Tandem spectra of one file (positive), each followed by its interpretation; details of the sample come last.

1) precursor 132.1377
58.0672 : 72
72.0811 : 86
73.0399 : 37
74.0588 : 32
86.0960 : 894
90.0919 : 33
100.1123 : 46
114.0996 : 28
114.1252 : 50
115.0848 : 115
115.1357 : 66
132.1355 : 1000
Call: Mass differences fit C2H6O to 86.0960. Tentative formulas, best first: C7H18NO+ (54% of fragment height). If C7H18NO+: peaks explained: 100.1123 C6H14N+, 86.0960 C5H12N+, 72.0811 C4H10N+. It comes off at 7 s.

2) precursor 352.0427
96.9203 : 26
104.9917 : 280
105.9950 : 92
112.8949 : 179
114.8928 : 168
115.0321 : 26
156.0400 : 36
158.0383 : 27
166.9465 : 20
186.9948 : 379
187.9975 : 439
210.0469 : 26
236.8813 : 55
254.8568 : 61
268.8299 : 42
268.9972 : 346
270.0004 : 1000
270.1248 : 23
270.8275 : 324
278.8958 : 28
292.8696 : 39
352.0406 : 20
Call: Likely Meloxicam, Cc1cnc(NC(=O)C2=C(O)c3ccccc3S(=O)(=O)N2C)s1 (C14H13N3O4S2, [M+H]+). It comes off at 23 s.

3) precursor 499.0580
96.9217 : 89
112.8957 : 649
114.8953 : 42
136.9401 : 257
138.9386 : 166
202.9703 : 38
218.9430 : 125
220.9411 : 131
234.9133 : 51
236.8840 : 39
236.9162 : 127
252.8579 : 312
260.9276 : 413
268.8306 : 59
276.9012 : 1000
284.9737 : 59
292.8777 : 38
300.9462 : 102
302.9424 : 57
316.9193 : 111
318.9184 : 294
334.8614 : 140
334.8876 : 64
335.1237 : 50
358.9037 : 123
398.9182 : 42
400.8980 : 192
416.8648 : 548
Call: Reads as inorganic or metal-containing ion. Confidence 0.80. It comes off at 23 s.

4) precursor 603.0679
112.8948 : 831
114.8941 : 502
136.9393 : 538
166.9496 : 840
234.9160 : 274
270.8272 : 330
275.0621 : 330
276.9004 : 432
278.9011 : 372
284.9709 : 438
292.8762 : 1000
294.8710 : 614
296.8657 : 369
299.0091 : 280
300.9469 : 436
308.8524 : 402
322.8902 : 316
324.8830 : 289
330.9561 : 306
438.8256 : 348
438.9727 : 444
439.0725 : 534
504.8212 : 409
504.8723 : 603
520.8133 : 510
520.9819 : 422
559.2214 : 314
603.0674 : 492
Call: Reads as inorganic or metal-containing ion. Confidence 0.65. It comes off at 23 s.

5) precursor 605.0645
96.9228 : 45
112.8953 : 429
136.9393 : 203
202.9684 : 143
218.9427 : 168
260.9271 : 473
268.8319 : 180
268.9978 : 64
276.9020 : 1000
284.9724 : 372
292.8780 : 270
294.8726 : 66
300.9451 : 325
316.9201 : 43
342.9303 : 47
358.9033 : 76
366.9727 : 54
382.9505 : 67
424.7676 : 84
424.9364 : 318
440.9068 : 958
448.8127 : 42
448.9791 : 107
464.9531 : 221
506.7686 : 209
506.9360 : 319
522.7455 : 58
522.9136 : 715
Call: Reads as inorganic or metal-containing ion. Confidence 0.80. It comes off at 23 s.

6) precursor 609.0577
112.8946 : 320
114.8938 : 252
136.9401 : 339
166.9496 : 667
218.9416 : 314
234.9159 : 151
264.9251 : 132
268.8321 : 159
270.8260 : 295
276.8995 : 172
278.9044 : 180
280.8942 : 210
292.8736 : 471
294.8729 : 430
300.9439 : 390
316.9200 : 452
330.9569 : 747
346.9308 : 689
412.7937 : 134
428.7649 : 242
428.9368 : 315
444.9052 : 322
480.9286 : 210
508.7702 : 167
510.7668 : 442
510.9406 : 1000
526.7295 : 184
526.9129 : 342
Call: Reads as inorganic or metal-containing ion. Confidence 0.80. It comes off at 23 s.

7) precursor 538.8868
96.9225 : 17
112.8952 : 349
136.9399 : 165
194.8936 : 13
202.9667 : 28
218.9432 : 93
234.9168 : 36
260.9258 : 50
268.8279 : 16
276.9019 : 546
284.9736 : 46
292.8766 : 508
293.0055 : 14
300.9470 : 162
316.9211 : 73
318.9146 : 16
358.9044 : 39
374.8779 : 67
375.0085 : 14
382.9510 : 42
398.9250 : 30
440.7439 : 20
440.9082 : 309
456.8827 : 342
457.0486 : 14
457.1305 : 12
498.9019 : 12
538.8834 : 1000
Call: Reads as inorganic or metal-containing ion. Confidence 0.80. It comes off at 25 s.

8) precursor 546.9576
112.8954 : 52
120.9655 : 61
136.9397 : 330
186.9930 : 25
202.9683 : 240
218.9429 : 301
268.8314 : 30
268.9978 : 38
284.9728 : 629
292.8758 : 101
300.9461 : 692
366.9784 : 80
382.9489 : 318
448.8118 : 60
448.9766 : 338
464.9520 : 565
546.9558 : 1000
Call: Reads as inorganic or metal-containing ion. Confidence 0.80. It comes off at 25 s.

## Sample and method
Run type: pooled QC
Method: QTOF positive mode
Project: Metabolomics Workbench ST000683 - GNPS - Untargeted Lipidomics for hepatic lipid profile wild type versus knockout
